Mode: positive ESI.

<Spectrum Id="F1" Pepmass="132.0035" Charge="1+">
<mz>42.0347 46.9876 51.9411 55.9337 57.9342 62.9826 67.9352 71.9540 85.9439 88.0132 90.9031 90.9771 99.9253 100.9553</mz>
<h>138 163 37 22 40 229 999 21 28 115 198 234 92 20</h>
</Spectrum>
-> Reads as inorganic or metal-containing ion. Estimated probability 0.80.

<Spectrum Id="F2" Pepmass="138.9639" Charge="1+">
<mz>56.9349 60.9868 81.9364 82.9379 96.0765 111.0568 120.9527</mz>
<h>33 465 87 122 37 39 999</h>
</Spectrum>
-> Reads as inorganic or metal-containing ion. Estimated probability 0.80.

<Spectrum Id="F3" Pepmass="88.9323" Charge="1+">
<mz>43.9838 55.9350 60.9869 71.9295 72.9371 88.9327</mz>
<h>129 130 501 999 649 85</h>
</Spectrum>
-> Reads as inorganic or metal-containing ion. Estimated probability 0.80.

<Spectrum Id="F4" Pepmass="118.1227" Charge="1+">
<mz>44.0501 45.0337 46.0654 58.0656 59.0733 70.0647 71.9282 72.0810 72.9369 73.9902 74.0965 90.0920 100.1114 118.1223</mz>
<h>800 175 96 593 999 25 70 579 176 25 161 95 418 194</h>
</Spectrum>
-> Likely N,N-Diethylethanolamine, CCN(CC)CCO (C6H15NO, [M+H]+). Class: Organonitrogen compounds. Estimated probability 0.79.
Structure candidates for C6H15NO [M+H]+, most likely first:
  N,N-Diethylethanolamine, CCN(CC)CCO: 79%
  something else: 21%
Peak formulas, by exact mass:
  118.1223 = C6H16NO+ (precursor)
  100.1114 = C6H14N+
  90.0920 = C4H12NO+
  74.0965 = C4H12N+
  72.0810 = C4H10N+
  58.0656 = C3H8N+
  46.0654 = C2H8N+
  45.0337 = C2H5O+
  44.0501 = C2H6N+

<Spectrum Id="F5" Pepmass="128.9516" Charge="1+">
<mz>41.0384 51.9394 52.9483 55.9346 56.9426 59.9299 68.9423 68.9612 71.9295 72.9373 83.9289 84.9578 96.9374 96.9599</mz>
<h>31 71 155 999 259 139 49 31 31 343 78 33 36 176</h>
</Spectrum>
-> Reads as inorganic or metal-containing ion. Estimated probability 0.80.

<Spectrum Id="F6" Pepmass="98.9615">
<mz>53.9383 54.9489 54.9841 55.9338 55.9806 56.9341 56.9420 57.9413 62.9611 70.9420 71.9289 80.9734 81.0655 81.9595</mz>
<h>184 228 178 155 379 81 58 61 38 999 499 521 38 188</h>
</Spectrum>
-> Reads as inorganic or metal-containing ion. Estimated probability 0.80.

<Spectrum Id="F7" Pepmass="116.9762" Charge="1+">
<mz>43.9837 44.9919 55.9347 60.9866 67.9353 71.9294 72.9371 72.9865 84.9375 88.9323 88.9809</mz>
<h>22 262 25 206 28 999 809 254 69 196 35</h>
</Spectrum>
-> Reads as inorganic or metal-containing ion. Estimated probability 0.80.

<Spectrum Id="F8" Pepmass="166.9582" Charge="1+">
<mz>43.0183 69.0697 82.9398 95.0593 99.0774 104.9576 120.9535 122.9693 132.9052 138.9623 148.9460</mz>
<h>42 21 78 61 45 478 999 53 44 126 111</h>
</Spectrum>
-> Reads as inorganic or metal-containing ion. Estimated probability 0.80.

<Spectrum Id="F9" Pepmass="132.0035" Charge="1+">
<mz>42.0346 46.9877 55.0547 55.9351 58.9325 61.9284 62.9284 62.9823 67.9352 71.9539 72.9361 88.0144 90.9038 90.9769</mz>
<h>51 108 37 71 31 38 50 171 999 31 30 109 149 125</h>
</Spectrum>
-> Reads as inorganic or metal-containing ion. Estimated probability 0.80.

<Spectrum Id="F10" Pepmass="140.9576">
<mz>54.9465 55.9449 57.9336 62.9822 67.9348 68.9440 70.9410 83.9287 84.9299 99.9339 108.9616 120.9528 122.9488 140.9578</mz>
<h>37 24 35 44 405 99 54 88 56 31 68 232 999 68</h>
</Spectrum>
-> Reads as inorganic or metal-containing ion. Estimated probability 0.80.

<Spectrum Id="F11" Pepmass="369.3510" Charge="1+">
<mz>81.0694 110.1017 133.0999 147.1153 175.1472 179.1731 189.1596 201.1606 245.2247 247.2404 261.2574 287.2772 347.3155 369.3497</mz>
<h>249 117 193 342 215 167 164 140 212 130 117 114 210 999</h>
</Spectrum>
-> Composition C27H45+; not identified further.

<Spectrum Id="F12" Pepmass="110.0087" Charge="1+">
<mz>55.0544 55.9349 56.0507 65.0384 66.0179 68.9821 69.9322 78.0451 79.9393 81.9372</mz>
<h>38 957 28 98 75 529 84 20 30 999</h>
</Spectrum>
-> Reads as inorganic or metal-containing ion. Estimated probability 0.80.

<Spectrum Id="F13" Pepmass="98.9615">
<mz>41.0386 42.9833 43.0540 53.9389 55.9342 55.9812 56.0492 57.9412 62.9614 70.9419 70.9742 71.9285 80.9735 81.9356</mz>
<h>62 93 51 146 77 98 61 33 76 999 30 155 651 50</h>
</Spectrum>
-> Reads as inorganic or metal-containing ion. Estimated probability 0.80.

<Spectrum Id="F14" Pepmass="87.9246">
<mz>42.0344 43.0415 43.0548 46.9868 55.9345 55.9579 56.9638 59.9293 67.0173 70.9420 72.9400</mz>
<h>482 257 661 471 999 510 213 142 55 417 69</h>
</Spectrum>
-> Reads as inorganic or metal-containing ion. Estimated probability 0.80.

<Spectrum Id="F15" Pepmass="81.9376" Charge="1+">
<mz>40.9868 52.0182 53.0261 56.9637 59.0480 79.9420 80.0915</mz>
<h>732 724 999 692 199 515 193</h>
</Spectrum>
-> Unassigned.

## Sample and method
Source: Homo sapiens
Mass spectrometer: 6545 Q-TOF LC/MS
Dataset: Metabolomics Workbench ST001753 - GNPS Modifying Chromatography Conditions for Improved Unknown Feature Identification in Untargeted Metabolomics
Keywords: GNPS
